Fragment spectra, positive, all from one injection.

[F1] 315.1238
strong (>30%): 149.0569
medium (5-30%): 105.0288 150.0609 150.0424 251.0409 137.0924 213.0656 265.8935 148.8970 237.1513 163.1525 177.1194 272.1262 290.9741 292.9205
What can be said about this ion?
Ion formula probably C18H19O5+. A better scan would help confirm this. Much of the strong signal is not assigned to this ion. RT = 6.9 min

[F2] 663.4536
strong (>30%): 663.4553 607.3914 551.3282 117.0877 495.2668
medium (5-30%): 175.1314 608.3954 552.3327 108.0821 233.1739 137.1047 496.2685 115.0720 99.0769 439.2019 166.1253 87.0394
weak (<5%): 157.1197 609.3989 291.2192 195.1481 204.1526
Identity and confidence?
[M+H]+ of C42H63O4P; a weak lead is Tris(2,4-di-tert-butylphenyl)phosphate, CC(C)(C)c1ccc(OP(=O)(Oc2ccc(C(C)(C)C)cc2C(C)(C)C)Oc2ccc(C(C)(C)C)cc2C(C)(C)C)c(C(C)(C)C)c1 or something close to it. Class: Organic phosphoric acids and derivatives. (p = 0.58). RT = 6.4 min.
Possible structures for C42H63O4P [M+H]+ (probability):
- Tris(2,4-di-tert-butylphenyl)phosphate, CC(C)(C)c1ccc(OP(=O)(Oc2ccc(C(C)(C)C)cc2C(C)(C)C)Oc2ccc(C(C)(C)C)cc2C(C)(C)C)c(C(C)(C)C)c1, p=44%
- tris(2,6-ditert-butylphenyl) phosphate, CC(C)(C)c1cccc(C(C)(C)C)c1OP(=O)(Oc1c(C(C)(C)C)cccc1C(C)(C)C)Oc1c(C(C)(C)C)cccc1C(C)(C)C, p=5%
- other, p=51%
Peak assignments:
- 663.4553 precursor
- 607.3914 C38H56O4P+ (loss of C4H8)
- 551.3282 C34H48O4P+ (loss of C8H16)
- 495.2668 C30H40O4P+ (loss of C12H24)
- 439.2019 C26H32O4P+

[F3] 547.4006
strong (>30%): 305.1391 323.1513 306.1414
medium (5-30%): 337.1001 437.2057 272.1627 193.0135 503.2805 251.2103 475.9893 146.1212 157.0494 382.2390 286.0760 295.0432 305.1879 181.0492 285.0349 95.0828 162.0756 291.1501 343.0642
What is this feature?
Ion formula probably C33H55O6+. Much of the strong signal is not assigned to this ion. RT = 7.2 min

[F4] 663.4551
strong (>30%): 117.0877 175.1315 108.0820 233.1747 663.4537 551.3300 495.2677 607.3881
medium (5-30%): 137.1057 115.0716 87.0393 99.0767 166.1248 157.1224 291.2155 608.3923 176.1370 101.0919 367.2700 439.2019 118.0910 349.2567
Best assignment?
The ion is C42H64O4P+. A better scan would help confirm this. Much of the strong signal is not assigned to this ion. RT = 6.3 min

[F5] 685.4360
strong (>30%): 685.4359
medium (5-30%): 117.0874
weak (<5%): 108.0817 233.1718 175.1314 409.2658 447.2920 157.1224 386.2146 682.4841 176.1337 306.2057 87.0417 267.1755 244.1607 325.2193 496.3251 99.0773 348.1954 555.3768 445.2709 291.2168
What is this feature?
The ion is C42H63NaO4P+. Another ion of the same compound would help confirm this. RT = 6.4 min

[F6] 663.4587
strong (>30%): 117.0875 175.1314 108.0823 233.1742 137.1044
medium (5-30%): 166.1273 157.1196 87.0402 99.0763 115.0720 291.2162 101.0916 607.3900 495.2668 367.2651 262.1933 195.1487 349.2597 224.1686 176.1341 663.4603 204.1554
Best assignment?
The ion is C42H64O4P+. A better scan would help confirm this. Much of the strong signal is not assigned to this ion. RT = 6.3 min

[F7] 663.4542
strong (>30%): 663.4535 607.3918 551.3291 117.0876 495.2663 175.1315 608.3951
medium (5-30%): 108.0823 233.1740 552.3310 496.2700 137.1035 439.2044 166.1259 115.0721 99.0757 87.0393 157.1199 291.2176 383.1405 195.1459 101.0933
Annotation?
Tentatively Tris(2,4-di-tert-butylphenyl)phosphate, CC(C)(C)c1ccc(OP(=O)(Oc2ccc(C(C)(C)C)cc2C(C)(C)C)Oc2ccc(C(C)(C)C)cc2C(C)(C)C)c(C(C)(C)C)c1 (C42H63O4P, [M+H]+). Class: Organic phosphoric acids and derivatives. (p = 0.52). RT = 6.4 min.
Possible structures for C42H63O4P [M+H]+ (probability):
- Tris(2,4-di-tert-butylphenyl)phosphate, CC(C)(C)c1ccc(OP(=O)(Oc2ccc(C(C)(C)C)cc2C(C)(C)C)Oc2ccc(C(C)(C)C)cc2C(C)(C)C)c(C(C)(C)C)c1, p=52%
- tris(2,6-ditert-butylphenyl) phosphate, CC(C)(C)c1cccc(C(C)(C)C)c1OP(=O)(Oc1c(C(C)(C)C)cccc1C(C)(C)C)Oc1c(C(C)(C)C)cccc1C(C)(C)C, p=6%
- other, p=42%
Peak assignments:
- 663.4535 precursor
- 607.3918 C38H56O4P+ (loss of C4H8)
- 551.3291 C34H48O4P+ (loss of C8H16)
- 495.2663 C30H40O4P+ (loss of C12H24)
- 439.2044 C26H32O4P+
- 383.1405 C22H24O4P+

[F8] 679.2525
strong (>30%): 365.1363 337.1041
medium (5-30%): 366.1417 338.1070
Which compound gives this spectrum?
Tentative formulas, best first: C40H39O10+ (93% of fragment height); C33H43O15+ (97% of fragment height). RT = 7.2 min

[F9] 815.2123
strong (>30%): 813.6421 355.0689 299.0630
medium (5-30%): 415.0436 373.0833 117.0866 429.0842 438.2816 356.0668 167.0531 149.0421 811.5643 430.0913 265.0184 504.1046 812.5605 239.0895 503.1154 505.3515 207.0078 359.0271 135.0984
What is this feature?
Reads as siloxane background ion. A better scan would help confirm this. (p = 0.93). RT = 6.8 min

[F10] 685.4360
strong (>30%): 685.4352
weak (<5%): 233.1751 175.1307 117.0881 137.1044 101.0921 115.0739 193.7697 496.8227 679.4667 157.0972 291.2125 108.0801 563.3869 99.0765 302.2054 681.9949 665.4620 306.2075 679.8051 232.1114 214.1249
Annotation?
The ion is C42H63NaO4P+. Another ion of the same compound would help confirm this. RT = 6.4 min

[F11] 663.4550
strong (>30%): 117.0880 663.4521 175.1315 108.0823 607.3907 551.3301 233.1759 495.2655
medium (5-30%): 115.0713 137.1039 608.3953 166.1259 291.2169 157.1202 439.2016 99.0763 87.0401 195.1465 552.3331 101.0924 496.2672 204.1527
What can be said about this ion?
The ion is C42H64O4P+. A better scan would help confirm this. RT = 6.3 min

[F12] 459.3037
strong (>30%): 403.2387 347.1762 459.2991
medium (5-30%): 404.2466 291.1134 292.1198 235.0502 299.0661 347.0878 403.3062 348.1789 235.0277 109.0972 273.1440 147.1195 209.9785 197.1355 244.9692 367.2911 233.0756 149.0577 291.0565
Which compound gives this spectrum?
Ion formula probably C30H39N2O2+. A better scan would help confirm this. (p = 0.74). RT = 6.0 min.
Peak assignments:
- 459.2991 precursor
- 403.3062 C28H39N2+ (loss of C2O2)
- 403.2387 C26H31N2O2+ (loss of C4H8)
- 347.1762 C22H23N2O2+ (loss of C8H16)
- 291.1134 C18H15N2O2+ (loss of C12H24)
- 149.0577 C9H9O2+

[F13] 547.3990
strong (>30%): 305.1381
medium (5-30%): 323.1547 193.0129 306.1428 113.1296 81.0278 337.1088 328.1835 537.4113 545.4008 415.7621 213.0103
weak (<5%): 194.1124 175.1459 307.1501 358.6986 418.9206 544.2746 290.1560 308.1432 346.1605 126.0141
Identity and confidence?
[M+H]+ of C33H54O6; a weak lead is Tris(2-ethylhexyl)trimellitate, CCCCC(CC)COC(=O)c1ccc(C(=O)OCC(CC)CCCC)c(C(=O)OCC(CC)CCCC)c1 or something close to it. Class: Benzene and substituted derivatives. (p = 0.58). RT = 7.2 min.
Possible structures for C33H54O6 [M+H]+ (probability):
- Tris(2-ethylhexyl)trimellitate, CCCCC(CC)COC(=O)c1ccc(C(=O)OCC(CC)CCCC)c(C(=O)OCC(CC)CCCC)c1, p=35%
- trioctyl benzene-1,2,4-tricarboxylate, CCCCCCCCOC(=O)c1ccc(C(=O)OCCCCCCCC)c(C(=O)OCCCCCCCC)c1, p=18%
- tris(2-methylheptyl) benzene-1,2,4-tricarboxylate, CCCCCC(C)COC(=O)c1ccc(C(=O)OCC(C)CCCCC)c(C(=O)OCC(C)CCCCC)c1, p=8%
- CCCCCC(C)COC(=O)c1ccc(C(=O)OCCC(C)CCCC)c(C(=O)OCCCCC(C)CC)c1, p=4%
- other, p=35%
Peak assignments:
- 307.1501 C17H23O5+
- 305.1381 C17H21O5+
- 193.0129 C9H5O5+
- 175.1459 C13H19+

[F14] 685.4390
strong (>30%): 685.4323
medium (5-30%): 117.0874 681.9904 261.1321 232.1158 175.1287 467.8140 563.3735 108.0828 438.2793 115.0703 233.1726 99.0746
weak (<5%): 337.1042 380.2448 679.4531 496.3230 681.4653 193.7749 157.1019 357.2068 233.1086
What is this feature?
The ion is C42H63NaO4P+. Another ion of the same compound would help confirm this. RT = 6.3 min

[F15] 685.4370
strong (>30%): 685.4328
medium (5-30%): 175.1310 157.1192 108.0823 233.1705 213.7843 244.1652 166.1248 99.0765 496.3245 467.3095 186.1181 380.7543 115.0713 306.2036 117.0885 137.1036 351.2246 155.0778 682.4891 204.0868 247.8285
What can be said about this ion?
The ion is C42H63NaO4P+. Another ion of the same compound would help confirm this. RT = 6.3 min

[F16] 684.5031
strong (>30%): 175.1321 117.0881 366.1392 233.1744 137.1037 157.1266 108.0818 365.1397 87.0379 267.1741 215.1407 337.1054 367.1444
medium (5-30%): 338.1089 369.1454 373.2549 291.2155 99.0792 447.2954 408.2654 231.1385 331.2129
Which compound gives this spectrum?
Fragments with one fitting formula: 108.0818 C7H10N+. RT = 6.6 min

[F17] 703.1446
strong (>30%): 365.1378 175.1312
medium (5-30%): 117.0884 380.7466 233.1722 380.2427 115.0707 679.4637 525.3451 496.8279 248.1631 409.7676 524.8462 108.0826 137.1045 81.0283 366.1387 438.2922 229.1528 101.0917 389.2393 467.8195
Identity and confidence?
Not annotated. RT = 6.7 min

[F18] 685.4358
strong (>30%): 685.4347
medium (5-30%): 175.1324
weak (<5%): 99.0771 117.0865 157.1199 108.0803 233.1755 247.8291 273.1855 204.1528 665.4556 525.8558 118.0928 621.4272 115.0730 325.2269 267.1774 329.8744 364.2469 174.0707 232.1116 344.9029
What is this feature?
The ion is C42H63NaO4P+. Another ion of the same compound would help confirm this. RT = 6.4 min

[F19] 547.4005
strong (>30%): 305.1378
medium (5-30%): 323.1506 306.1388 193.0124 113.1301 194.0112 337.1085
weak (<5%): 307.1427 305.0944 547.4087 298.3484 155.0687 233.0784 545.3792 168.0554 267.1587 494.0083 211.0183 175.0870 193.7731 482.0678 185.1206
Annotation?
C33H55O6+; most likely C33H54O6 as [M+H]+. No structure assigned. Class: Benzene and substituted derivatives. (p = 0.92). RT = 7.2 min.
Possible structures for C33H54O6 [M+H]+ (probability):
- Tris(2-ethylhexyl)trimellitate, CCCCC(CC)COC(=O)c1ccc(C(=O)OCC(CC)CCCC)c(C(=O)OCC(CC)CCCC)c1, p=30%
- trioctyl benzene-1,2,4-tricarboxylate, CCCCCCCCOC(=O)c1ccc(C(=O)OCCCCCCCC)c(C(=O)OCCCCCCCC)c1, p=14%
- tris(6-methylheptyl) benzene-1,2,4-tricarboxylate, CC(C)CCCCCOC(=O)c1ccc(C(=O)OCCCCCC(C)C)c(C(=O)OCCCCCC(C)C)c1, p=9%
- trioctan-2-yl benzene-1,2,4-tricarboxylate, CCCCCCC(C)OC(=O)c1ccc(C(=O)OC(C)CCCCCC)c(C(=O)OC(C)CCCCCC)c1, p=4%
- other, p=43%
Peak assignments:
- 323.1506 C17H23O6+
- 305.1378 C17H21O5+
- 193.0124 C9H5O5+

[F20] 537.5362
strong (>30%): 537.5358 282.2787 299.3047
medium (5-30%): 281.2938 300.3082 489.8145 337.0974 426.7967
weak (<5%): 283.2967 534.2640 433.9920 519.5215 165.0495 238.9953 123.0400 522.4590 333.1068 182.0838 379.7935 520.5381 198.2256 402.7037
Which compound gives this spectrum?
C34H69N2O2+; most likely C34H68N2O2 as [M+H]+. No structure assigned. Class: Fatty Acyls. (p = 0.83). RT = 6.0 min.
Possible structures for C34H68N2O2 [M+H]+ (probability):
- N-[2-(hexadecanoylamino)ethyl]hexadecanamide, CCCCCCCCCCCCCCCC(=O)NCCNC(=O)CCCCCCCCCCCCCCC, p=21%
- 2-hexyl-N-[2-(2-hexyldecanoylamino)ethyl]decanamide, CCCCCCCCC(CCCCCC)C(=O)NCCNC(=O)C(CCCCCC)CCCCCCCC, p=5%
- N-[4-(tetradecanoylamino)butyl]hexadecanamide, CCCCCCCCCCCCCCCC(=O)NCCCCNC(=O)CCCCCCCCCCCCC, p=3%
- other, p=71%
Peak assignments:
- 537.5358 precursor
- 519.5215 C34H67N2O+ (loss of H2O)
- 299.3047 C18H39N2O+
- 282.2787 C18H36NO+
- 281.2938 C18H37N2+

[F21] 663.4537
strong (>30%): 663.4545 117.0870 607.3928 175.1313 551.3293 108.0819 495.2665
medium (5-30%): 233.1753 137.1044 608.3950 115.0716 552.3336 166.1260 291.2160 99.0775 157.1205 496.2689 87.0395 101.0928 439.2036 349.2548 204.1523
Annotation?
The ion is C42H64O4P+. A better scan would help confirm this. RT = 6.4 min

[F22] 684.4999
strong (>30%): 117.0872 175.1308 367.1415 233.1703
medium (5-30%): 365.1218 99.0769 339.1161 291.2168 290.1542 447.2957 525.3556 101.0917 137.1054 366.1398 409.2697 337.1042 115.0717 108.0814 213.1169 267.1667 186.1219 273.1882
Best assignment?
Fragments with one fitting formula: 108.0814 C7H10N+. RT = 6.5 min

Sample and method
MS platform: maXis
Run type: blank
Dataset: DrugMetabolism
Tags: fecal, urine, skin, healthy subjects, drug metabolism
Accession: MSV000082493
